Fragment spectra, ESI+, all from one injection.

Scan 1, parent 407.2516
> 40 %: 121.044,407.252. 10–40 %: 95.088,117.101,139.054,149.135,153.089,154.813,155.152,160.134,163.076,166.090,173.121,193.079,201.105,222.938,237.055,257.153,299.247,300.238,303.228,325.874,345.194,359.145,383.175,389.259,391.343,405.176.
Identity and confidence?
By mass alone: 160.134 C8H18NO2+, 117.101 C5H13N2O+. Observed at 313 s.

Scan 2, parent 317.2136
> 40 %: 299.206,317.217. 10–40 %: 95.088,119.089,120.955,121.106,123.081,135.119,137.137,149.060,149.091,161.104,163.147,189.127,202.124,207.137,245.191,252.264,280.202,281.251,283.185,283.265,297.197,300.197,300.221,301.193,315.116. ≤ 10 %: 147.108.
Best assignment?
Best ion formula, uncertain: C20H29O3+. The call may need more than this one scan. Some main peaks are unassigned, so the spectrum may be mixed. Observed at 314 s.

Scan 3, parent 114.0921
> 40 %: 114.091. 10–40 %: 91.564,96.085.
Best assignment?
Composition C6H12NO+; not identified further. This scan alone may not settle the call. Observed at 315 s.

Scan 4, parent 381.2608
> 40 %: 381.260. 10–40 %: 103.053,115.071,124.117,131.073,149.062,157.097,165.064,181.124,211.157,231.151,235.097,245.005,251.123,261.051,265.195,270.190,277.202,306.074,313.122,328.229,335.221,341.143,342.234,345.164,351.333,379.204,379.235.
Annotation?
Best ion formula, uncertain: C20H38NaO5+. Another ion of the same compound would help confirm this. Some main peaks are unassigned, so the spectrum may be mixed. Observed at 315 s.

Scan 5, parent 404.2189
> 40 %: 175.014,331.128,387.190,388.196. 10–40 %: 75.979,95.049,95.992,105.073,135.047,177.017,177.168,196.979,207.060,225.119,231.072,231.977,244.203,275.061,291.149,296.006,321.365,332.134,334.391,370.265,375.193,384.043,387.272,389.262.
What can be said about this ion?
Mass differences fit NH3 to 387.190. Ranked ion formulas (unconfirmed): C21H30N3O5+, score 0.50. Observed at 317 s.

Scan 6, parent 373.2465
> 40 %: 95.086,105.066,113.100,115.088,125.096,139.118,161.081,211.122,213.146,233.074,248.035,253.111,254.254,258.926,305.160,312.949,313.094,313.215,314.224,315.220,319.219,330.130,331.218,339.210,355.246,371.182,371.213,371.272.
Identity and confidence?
By mass alone: 115.088 C5H11N2O+, 95.086 C7H11+. Observed at 318 s.

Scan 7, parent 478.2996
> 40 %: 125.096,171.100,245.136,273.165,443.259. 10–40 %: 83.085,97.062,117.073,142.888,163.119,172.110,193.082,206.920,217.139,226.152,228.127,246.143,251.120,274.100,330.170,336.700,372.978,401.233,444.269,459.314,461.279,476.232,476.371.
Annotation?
Mass differences fit H2O + NH3 to 443.259. By mass alone: 83.085 C6H11+. Observed at 319 s.

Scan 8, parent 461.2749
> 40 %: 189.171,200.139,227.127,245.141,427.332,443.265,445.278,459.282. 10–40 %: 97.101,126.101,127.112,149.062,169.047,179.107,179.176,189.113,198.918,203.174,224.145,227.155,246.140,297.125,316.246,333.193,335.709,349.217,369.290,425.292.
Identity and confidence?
Mass differences fit H2O to 443.265. By mass alone: 97.101 C7H13+. Ranked ion formulas (unconfirmed): C24H37N4O5+, score 0.11. Observed at 319 s.

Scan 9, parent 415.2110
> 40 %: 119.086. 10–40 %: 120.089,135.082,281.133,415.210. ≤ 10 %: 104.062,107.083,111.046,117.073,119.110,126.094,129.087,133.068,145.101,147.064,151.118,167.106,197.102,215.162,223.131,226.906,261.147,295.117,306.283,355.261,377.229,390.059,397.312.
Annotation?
Ion C22H32NaO6+, likely [M+Na]+ of C22H32O6; structure open. (p = 0.80). Observed at 321 s.
Possible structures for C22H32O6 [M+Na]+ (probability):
- 0.31 CC(=O)OC1(C)C(OC(=O)C2(C)OC2C)CCC2(C)CC(=O)C(=C(C)C)CC21
- 0.69 not listed
Annotated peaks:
- 119.086 C9H11+
- 145.101 C11H13+
- 147.064 C6H11O4+
- 167.106 C10H15O2+
- 197.102 C7H17O6+
- 215.162 C12H23O3+
- 415.210 C22H32NaO6+ precursor

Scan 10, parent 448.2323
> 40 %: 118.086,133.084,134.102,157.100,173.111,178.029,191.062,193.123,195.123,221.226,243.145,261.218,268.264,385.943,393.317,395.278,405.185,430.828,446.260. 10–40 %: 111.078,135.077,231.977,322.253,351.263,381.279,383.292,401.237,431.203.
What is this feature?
Best ion formula, uncertain: C24H34NO7+. Another ion of the same compound would help confirm this. Some main peaks are unassigned, so the spectrum may be mixed. Observed at 321 s.

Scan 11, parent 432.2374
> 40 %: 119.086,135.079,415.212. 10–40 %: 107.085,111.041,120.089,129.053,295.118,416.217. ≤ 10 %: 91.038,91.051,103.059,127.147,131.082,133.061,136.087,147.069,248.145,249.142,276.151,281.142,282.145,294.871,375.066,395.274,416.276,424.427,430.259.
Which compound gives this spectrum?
Best ion formula, uncertain: C24H34NO6+. (p = 0.87). Observed at 322 s.
Annotated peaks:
- 91.038 C3H7O3+
- 107.085 C8H11+
- 119.086 C9H11+
- 127.147 C9H19+
- 135.079 C9H11O+
- 295.118 C15H19O6+
- 415.212 C24H31O6+ (NH3 lost)

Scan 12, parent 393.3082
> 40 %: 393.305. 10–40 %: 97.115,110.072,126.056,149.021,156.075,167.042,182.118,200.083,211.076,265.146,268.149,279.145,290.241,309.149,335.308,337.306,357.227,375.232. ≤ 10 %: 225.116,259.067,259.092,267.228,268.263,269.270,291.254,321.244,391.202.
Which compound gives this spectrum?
Best ion formula, uncertain: C21H42N2NaO3+. Another ion of the same compound would help confirm this. Observed at 324 s.

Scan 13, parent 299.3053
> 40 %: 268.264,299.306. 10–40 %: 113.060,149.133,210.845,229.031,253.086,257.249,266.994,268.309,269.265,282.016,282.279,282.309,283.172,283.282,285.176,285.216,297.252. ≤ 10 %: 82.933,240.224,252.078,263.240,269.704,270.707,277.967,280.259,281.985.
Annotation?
Best ion formula, uncertain: C18H39N2O+. Observed at 325 s.

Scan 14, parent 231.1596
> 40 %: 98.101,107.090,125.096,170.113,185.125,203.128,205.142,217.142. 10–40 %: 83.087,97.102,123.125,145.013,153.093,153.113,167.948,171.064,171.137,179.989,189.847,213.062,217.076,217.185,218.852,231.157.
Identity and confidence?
Composition C12H23O4+; not identified further. This scan alone may not settle the call. Observed at 325 s.

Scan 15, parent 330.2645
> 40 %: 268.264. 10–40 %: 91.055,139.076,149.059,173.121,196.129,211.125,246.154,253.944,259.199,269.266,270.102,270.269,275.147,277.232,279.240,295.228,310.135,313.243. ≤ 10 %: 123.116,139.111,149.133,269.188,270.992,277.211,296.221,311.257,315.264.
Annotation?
Best ion formula, uncertain: C18H36NO4+. Observed at 326 s.

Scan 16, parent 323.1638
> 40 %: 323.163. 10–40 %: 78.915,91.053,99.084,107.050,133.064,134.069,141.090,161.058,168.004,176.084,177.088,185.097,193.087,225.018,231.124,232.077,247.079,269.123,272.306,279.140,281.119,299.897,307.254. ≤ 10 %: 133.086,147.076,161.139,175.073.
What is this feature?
Composition C21H23O3+; not identified further. This scan alone may not settle the call. Observed at 328 s.

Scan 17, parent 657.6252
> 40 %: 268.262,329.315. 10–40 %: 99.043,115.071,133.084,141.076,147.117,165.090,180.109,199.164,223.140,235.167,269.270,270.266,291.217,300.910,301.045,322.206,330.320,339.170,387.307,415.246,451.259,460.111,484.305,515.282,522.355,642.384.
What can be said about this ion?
Best ion formula, uncertain: C38H81N4O4+. Another ion of the same compound would help confirm this. (p = 0.64). Observed at 328 s.
Annotated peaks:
- 99.043 C5H7O2+
- 141.076 C5H9N4O+
- 147.117 C11H15+
- 165.090 C10H13O2+
- 223.140 C7H19N4O4+
- 269.270 C15H33N4+
- 329.315 C19H41N2O2+

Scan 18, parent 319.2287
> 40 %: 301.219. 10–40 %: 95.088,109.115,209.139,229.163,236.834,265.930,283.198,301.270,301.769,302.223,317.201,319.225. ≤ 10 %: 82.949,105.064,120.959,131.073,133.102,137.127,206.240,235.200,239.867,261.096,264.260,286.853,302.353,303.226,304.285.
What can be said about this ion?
Best ion formula, uncertain: C20H31O3+. This scan alone may not settle the call. Observed at 331 s.

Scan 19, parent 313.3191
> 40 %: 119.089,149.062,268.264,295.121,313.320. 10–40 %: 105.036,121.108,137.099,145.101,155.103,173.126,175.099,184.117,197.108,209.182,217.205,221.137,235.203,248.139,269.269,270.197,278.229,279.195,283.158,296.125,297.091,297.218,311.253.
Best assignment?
Composition C19H41N2O+; not identified further. This scan alone may not settle the call. Some main peaks are unassigned, so the spectrum may be mixed. Observed at 331 s.

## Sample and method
Sample origin: Homo sapiens
MS platform: maXis
Time: week 5.5
Material: skin swab, Face
Method: C18 positive ESI, maXis Q-TOF
Clinical group: healthy
Treatment: common beauty products applied
Project: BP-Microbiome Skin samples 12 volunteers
